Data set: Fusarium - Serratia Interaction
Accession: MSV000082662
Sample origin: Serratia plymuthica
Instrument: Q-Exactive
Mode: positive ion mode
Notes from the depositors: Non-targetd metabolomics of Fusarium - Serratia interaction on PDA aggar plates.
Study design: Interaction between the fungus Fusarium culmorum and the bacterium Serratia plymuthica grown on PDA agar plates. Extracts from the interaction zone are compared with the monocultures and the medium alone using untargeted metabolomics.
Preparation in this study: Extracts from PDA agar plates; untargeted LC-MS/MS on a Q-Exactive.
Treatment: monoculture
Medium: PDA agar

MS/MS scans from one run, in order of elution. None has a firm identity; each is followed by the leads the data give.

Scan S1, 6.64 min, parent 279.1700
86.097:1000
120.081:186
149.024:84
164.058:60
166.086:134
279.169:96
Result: [M+H]+ of C15H22N2O3; a weak lead is H-Leu-Phe-OH, CC(C)CC(N)C(=O)NC(Cc1ccccc1)C(=O)O or something close to it. Estimated probability 0.52.
Possible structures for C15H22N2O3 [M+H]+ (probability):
- 0.52 H-Leu-Phe-OH, CC(C)CC(N)C(=O)NC(Cc1ccccc1)C(=O)O
- 0.06 H-Ile-Phe, CCC(C)C(N)C(=O)NC(Cc1ccccc1)C(=O)O
- 0.42 none of these
Peaks:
- 86.097 = C5H12N+
- 120.081 = C8H10N+
- 149.024 = C8H5O3+
- 166.086 = C9H12NO2+
- 279.169 = C15H23N2O3+ precursor

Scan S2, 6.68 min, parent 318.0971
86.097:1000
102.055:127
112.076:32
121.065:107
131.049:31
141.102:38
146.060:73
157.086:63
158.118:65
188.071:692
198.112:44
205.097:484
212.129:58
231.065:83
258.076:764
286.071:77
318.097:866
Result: Losses from the precursor: C2H4O2 to 258.076. Low-mass fragments fit 121.065 C8H9O+, 102.055 C4H8NO2+, 86.097 C5H12N+. Often a marker: 86.097 (leucine or isoleucine immonium); isomers are possible.

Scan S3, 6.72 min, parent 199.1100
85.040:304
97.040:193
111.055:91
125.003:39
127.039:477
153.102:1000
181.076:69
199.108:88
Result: C9H15N2O3+; most likely C9H14N2O3 as [M+H]+. No structure assigned. Estimated probability 0.77.
Peaks:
- 85.040 = C3H5N2O+
- 97.040 = C4H5N2O+
- 111.055 = C5H7N2O+
- 127.039 = C6H7O3+
- 153.102 = C8H13N2O+
- 199.108 = C9H15N2O3+ precursor

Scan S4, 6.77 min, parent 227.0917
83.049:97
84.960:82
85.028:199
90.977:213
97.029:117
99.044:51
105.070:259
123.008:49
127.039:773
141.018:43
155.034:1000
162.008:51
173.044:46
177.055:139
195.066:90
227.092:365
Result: C11H15O5+; most likely C11H14O5 as [M+H]+. No structure assigned. Estimated probability 0.79.
Peaks:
- 83.049 = C5H7O+
- 85.028 = C4H5O2+
- 97.029 = C5H5O2+
- 99.044 = C5H7O2+
- 105.070 = C8H9+
- 127.039 = C6H7O3+
- 141.018 = C6H5O4+
- 155.034 = C7H7O4+
- 173.044 = C7H9O5+
- 177.055 = C10H9O3+
- 195.066 = C10H11O4+
- 227.092 = C11H15O5+ precursor

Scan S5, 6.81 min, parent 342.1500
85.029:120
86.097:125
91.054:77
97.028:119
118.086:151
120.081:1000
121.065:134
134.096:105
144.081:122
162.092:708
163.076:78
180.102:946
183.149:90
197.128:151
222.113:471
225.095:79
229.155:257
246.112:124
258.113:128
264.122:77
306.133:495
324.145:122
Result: Formula candidates: C20H21FNO3+ (76% of fragment height). Low-mass fragments fit 144.081 C10H10N+, 134.096 C9H12N+, 120.081 C8H10N+, 118.086 C5H12NO2+, 91.054 C7H7+, 86.097 C5H12N+, 85.029 C4H5O2+. Often a marker: 120.081 (phenylalanine immonium); isomers are possible.

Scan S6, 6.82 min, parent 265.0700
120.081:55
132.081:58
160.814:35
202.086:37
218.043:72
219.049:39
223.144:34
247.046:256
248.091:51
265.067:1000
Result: No annotation.

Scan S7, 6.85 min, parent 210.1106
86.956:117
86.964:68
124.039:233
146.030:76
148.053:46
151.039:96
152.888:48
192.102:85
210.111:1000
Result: Composition C9H17NNaO3+; not identified further. Another ion of the same compound would help confirm this.

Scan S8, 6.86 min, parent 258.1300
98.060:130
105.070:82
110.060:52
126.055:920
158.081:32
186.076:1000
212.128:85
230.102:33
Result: Low-mass fragments fit 105.070 C8H9+.

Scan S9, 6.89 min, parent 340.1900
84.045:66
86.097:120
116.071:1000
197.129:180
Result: Formula candidates: C21H26NO3+ (65% of fragment height). Low-mass fragments fit 116.071 C5H10NO2+, 86.097 C5H12N+, 84.045 C4H6NO+.

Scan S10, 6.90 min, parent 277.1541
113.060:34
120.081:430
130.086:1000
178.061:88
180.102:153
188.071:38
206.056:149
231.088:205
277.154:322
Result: Tentative composition C13H22N2NaO3+. Another ion of the same compound would help confirm this. Estimated probability 0.76.
Peaks:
- 120.081 = C8H10N+
- 130.086 = C6H12NO2+
- 180.102 = C10H14NO2+
- 277.154 = C13H22N2NaO3+ precursor

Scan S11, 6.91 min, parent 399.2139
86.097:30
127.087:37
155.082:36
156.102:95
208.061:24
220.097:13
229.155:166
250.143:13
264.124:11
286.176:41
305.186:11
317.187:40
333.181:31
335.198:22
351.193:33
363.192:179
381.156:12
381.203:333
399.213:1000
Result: Formula candidates: C19H31N2O7+ (88% of fragment height); C20H27N6O3+ (93% of fragment height). The first would be C19H30N2O7 as [M+H]+. If C19H31N2O7+: main product ions: 381.203 C19H29N2O6+, 363.192 C19H27N2O5+, 351.193 C18H27N2O5+, 335.198 C18H27N2O4+, 333.181 C18H25N2O4+, 317.187 C18H25N2O3+, 229.155 C11H21N2O3+, 208.061 C10H10NO4+, 156.102 C8H14NO2+, 155.082 C7H11N2O2+, 127.087 C6H11N2O+, 86.097 C5H12N+. Losses from the precursor: H2O to 381.203, 2 H2O to 363.192.

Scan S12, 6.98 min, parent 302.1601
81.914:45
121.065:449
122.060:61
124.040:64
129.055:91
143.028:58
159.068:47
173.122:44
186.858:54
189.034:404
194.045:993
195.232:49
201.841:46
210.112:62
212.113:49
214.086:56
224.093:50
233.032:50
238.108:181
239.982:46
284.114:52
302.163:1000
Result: Low-mass fragments fit 129.055 C6H9O3+, 124.040 C6H6NO2+, 121.065 C8H9O+.

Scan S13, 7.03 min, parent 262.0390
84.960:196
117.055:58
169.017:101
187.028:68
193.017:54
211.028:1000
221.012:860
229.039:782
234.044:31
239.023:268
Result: Likely metal adduct ion. Estimated probability 0.81.

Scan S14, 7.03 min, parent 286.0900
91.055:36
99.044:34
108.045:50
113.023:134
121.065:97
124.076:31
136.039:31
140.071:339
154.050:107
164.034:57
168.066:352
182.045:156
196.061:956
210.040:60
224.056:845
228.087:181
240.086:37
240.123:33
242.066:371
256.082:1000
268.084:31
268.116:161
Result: Low-mass fragments fit 140.071 C7H10NO2+, 121.065 C8H9O+, 113.023 C5H5O3+.

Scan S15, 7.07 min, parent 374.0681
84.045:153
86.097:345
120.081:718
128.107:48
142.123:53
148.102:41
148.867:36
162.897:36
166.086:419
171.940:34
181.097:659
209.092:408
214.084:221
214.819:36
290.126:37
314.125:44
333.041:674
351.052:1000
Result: Low-mass fragments fit 142.123 C8H16NO+, 120.081 C8H10N+, 86.097 C5H12N+, 84.045 C4H6NO+. Often a marker: 120.081 (phenylalanine immonium), 86.097 (leucine or isoleucine immonium), 84.045 (glutamate or glutamine fragment); isomers are possible.
